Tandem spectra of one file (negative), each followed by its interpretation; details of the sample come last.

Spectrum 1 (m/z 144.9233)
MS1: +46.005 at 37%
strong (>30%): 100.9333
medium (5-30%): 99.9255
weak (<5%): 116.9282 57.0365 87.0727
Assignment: Likely inorganic or metal-containing ion. This scan alone may not settle the call. (p = 0.78). Retention 7.9 min. Collision energy 35.

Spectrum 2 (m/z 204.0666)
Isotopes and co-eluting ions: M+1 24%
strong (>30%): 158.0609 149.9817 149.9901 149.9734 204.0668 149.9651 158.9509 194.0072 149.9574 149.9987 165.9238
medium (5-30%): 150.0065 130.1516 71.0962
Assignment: Ion formula probably C11H10NO3-. Much of the strong signal is not assigned to this ion. Retention 7.9 min. Collision energy 35.

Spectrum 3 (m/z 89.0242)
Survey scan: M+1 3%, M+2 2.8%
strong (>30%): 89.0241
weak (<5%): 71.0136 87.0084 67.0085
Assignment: Ion formula probably C3H5O3-. (p = 0.73). Retention 7.9 min. Collision energy 35.
Assigned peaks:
71.0136 = C3H3O2- (H2O lost)
89.0241 = precursor

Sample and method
Organism: Homo sapiens
Mass spectrometer: Thermo Fusion Tribrid Orbitrap
Treatment: before FMT-AID
Clinical group: ulcerative colitis
Material: colon biopsy
This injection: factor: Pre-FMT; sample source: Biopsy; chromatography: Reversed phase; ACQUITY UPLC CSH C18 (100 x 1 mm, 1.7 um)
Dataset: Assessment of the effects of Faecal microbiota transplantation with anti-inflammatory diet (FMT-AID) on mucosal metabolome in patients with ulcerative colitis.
